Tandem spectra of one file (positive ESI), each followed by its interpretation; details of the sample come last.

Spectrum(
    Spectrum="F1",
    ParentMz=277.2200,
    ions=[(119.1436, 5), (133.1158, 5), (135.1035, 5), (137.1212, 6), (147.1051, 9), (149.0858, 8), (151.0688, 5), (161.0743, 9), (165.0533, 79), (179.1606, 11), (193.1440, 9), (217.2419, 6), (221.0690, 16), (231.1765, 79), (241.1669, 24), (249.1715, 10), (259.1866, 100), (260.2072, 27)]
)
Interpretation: Tentative composition C18H29O2+. This scan alone may not settle the call. Some main peaks are unassigned, so the spectrum may be mixed. Retention time: 540 s.

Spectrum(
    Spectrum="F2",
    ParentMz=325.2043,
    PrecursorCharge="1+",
    ions=[(209.1191, 37, "C12H17O3+"), (237.1143, 100, "C13H17O4+"), (251.1301, 3), (269.1407, 28, "C14H21O5+"), (293.1774, 8, "C17H25O4+"), (325.2038, 4, "C18H29O5+ (precursor)")]
)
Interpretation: Likely formula C18H28O5 ([M+H]+, ion C18H29O5+). Retention time: 547 s.

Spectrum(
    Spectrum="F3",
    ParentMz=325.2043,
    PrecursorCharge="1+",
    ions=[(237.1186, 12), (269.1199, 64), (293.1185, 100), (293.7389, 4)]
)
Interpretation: Tentative composition C18H29O5+. This scan alone may not settle the call. Some main peaks are unassigned, so the spectrum may be mixed. Retention time: 548 s.

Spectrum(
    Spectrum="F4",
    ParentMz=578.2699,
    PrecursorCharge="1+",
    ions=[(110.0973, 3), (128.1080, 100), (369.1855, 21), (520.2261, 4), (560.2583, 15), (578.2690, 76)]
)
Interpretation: Mass differences fit H2O to 560.2583. Ranked ion formulas (unconfirmed): C26H46NO9P2+ (score 0.66, explains 100%); C35H36N3O5+ (score 0.25, explains 95%). The first would be C26H45NO9P2 as [M+H]+. Assuming C26H46NO9P2+: main product ions: 560.2583 C26H44NO8P2+, 369.1855 C19H30O5P+, 128.1080 C7H14NO+. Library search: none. Retention time: 549 s.

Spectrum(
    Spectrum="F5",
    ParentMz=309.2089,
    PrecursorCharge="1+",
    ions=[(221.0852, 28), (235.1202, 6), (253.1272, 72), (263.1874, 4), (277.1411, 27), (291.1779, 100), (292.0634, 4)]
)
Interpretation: The ion is C18H29O4+. This scan alone may not settle the call. Some main peaks are unassigned, so the spectrum may be mixed. Retention time: 556 s.

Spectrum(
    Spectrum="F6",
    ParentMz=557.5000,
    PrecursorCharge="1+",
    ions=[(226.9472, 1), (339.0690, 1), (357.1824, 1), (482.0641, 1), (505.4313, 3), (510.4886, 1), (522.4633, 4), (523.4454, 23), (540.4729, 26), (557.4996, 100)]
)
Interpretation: Mass differences fit NH3 to 540.4729, H2O + NH3 to 522.4633. Formula: undetermined. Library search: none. Retention time: 564 s.

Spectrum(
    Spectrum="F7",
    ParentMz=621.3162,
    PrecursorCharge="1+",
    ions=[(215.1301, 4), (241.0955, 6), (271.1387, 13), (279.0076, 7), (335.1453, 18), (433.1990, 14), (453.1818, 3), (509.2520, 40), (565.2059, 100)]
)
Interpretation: The ion is C33H51O7P2+. This scan alone may not settle the call. Some main peaks are unassigned, so the spectrum may be mixed. Retention time: 572 s.

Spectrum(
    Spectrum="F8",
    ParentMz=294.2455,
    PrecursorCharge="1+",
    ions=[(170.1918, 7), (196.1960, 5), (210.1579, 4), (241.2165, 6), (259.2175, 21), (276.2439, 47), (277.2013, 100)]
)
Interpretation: The ion is C18H32NO2+. This scan alone may not settle the call. Retention time: 584 s.

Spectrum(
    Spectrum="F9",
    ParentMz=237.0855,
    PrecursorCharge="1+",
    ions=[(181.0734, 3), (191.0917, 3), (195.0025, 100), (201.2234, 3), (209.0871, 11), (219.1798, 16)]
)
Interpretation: Likely calcium adduct ion: CaC8H21O3S+. This scan alone may not settle the call. Retention time: 585 s.

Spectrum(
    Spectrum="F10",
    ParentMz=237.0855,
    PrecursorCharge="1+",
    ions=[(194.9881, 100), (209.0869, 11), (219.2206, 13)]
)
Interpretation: Likely calcium adduct ion: CaC8H21O3S+. This scan alone may not settle the call. Retention time: 587 s.

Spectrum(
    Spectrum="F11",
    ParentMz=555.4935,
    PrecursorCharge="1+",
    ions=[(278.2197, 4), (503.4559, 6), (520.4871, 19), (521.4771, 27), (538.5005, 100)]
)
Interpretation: Tentative composition C36H63N2O2+. Another ion of the same compound would help confirm this. Some main peaks are unassigned, so the spectrum may be mixed. Retention time: 590 s.

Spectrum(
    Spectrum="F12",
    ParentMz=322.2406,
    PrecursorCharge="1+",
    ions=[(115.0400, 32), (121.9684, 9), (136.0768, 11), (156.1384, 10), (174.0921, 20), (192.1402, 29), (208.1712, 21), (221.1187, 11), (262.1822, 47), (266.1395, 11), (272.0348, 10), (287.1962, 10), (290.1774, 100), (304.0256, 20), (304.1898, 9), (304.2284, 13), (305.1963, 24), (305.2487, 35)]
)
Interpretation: Tentative composition C19H32NO3+. This scan alone may not settle the call. Retention time: 591 s.

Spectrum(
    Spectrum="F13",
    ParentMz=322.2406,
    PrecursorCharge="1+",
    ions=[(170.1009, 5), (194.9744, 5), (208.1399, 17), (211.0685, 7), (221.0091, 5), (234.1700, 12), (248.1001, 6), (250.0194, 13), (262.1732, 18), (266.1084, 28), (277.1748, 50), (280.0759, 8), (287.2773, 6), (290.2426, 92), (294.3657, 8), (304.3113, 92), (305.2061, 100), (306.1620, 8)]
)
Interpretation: Tentative composition C19H32NO3+. Some main peaks are unassigned, so the spectrum may be mixed. Retention time: 594 s.

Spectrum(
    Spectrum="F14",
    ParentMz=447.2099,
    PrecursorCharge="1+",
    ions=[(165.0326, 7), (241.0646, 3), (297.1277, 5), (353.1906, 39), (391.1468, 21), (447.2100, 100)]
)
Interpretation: Mass differences fit C4H8 to 391.1468. Ranked ion formulas (unconfirmed): C21H37O6P2+ (score 0.40, explains 100%). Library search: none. Retention time: 596 s.

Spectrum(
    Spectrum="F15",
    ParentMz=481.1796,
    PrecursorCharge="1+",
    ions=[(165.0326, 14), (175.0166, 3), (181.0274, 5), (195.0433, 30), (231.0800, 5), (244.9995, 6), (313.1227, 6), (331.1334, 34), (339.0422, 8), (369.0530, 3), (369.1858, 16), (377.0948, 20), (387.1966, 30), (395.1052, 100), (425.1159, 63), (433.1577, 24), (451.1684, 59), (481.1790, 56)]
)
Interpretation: Mass differences fit CH2O to 451.1684, C4H8 to 425.1159. Ranked ion formulas (unconfirmed): C20H35O9P2+ (score 0.29, explains 100%). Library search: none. Retention time: 605 s.

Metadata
Sample origin: Mus musculus
MS platform: LTQ Orbitrap Velos
Preparation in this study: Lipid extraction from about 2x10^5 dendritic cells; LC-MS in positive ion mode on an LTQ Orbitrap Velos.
Sample metadata: method: lipidomics, positive mode, LTQ Orbitrap Velos; time: 24 h; treatment: West Nile virus wild type (WNV-NY); material: dendritic cells
Study: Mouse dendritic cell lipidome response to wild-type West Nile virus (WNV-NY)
